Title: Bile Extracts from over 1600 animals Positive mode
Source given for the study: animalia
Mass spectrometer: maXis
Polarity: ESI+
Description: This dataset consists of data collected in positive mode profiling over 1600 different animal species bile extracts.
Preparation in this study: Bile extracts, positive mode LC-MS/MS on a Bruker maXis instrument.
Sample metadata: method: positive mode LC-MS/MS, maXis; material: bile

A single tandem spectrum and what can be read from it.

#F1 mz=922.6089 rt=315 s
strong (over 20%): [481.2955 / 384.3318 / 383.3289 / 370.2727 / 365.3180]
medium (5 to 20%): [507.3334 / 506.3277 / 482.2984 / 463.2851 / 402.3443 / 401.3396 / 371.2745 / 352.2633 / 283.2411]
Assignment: Ion formula probably C52H86N2NaO10+. What was isolated is the M+1 isotope of that ion.
